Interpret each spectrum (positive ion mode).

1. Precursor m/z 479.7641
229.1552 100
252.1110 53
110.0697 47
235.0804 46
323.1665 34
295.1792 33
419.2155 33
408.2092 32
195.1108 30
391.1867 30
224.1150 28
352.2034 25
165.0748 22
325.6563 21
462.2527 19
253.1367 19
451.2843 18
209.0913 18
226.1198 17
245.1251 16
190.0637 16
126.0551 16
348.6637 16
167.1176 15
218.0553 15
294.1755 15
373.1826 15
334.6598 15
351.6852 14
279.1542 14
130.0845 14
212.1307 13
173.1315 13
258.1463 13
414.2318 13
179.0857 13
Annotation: Low-mass fragments fit 173.1315 C13H17+, 167.1176 C9H15N2O+, 126.0551 C6H8NO2+. Observed at 2.6 min.

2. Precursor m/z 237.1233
120.0804 100 C8H10N+ (C4H7NO3 lost)
103.0554 36
121.0835 15
121.0299 8
105.0740 8
86.0973 7
152.1433 7
206.9345 7
106.0604 6
147.0428 6 C9H7O2+ (C3H10N2O lost)
148.0843 6
151.0421 6
215.0179 6
120.0535 5
137.0469 5
129.0527 5
180.0866 5
177.0635 5
Annotation: C12H17N2O3+; most likely C12H16N2O3 as [M+H]+. No structure assigned. This scan alone may not settle the call. Observed at 1.2 min.

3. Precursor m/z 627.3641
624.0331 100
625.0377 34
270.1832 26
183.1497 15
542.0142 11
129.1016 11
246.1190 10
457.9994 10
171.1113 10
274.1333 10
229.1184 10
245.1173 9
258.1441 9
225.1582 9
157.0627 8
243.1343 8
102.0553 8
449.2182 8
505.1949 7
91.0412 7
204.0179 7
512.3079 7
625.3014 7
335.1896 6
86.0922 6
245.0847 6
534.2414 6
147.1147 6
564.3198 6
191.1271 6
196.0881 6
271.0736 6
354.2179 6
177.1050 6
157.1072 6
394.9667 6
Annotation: Low-mass fragments fit 102.0553 C4H8NO2+. Observed at 3.4 min.

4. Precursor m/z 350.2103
130.0656 100 C9H8N+
120.0810 34 C8H10N+
131.0684 24
110.0735 9
129.1001 6
229.9172 6
170.0542 6
136.0723 6
238.1774 6
205.0936 5
320.0685 5
131.0052 4
199.1010 4
296.0802 4
137.0738 4
306.1760 4
149.0072 4
103.0542 4
126.0542 4
295.1003 4
279.9753 4
156.9959 4
324.2408 4
261.1107 4
269.9685 4
283.1607 3
173.0015 3
120.0071 3
145.9963 3
216.1179 3
331.1663 3
142.0724 3
172.0875 3
166.0556 3
270.9846 3
283.0973 3
Annotation: Ion formula probably C23H28NO2+. Observed at 3.2 min.

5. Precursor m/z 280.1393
216.1229 100 C10H18NO4+ (CH2O2 + H2O lost)
198.1115 36 C10H16NO3+ (CH6O4 lost)
244.1196 26
246.0807 24
133.0304 22
170.0813 21 C8H12NO3+ (C3H10O4 lost)
218.0858 19
200.0735 17
182.0644 15
134.0596 14 C8H8NO+ (C3H14O6 lost)
190.0711 14 C7H12NO5+ (C4H10O2 lost)
196.0952 12
161.0684 11
131.0586 10
150.0902 9 C9H12NO+ (C2H10O6 lost)
262.1306 9
150.0590 8
217.1248 8
114.0890 8
112.0425 8
87.0311 7
130.0832 7
154.0492 6 C7H8NO3+ (C4H14O4 lost)
143.0571 6
199.1149 6
180.1050 6
156.1021 6 C8H14NO2+ (C3H8O5 lost)
97.0277 5 C5H5O2+ (C6H17NO5 lost)
136.0730 5
153.0397 5 C4H9O6+ (C7H13NO lost)
108.0442 5 C6H6NO+ (C5H16O6 lost)
85.0282 5 C4H5O2+ (C7H17NO5 lost)
113.0280 5
245.1225 5
191.0444 5
114.0551 5 C5H8NO2+ (C6H14O5 lost)
Annotation: C11H22NO7+; most likely C11H21NO7 as [M+H]+. No structure assigned. Observed at 0.3 min.
Chance of each structure for C11H21NO7 [M+H]+: CC(C)C(NCC(=O)C(O)C(O)C(O)CO)C(=O)O (30%); N-(1-deoxy-fructopyranos-1-yl)-valine betaine, CC(C)C(NCC1(O)OCC(O)C(O)C1O)C(=O)O (10%); N-(1-Deoxy-1-fructosyl)valine, CC(C)C(NCC1(O)OC(CO)C(O)C1O)C(=O)O (9%); none of these (51%)

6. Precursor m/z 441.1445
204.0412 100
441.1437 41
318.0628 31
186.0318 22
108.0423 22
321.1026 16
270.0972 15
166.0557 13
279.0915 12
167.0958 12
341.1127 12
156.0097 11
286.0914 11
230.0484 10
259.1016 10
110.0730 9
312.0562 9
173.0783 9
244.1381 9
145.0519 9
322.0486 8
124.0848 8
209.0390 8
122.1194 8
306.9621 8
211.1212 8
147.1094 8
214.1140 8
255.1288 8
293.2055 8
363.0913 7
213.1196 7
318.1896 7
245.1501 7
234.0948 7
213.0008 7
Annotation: Precursor loses C6H10O5 to 279.0915. Observed at 1.0 min.

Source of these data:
Sample origin: Mus musculus
Mass spectrometer: impact
This injection: material: caecum tissue; method: C18 RP-UHPLC, Bruker Maxis Impact, positive ESI; extract: methanol-water (1:1); health: healthy
Dataset: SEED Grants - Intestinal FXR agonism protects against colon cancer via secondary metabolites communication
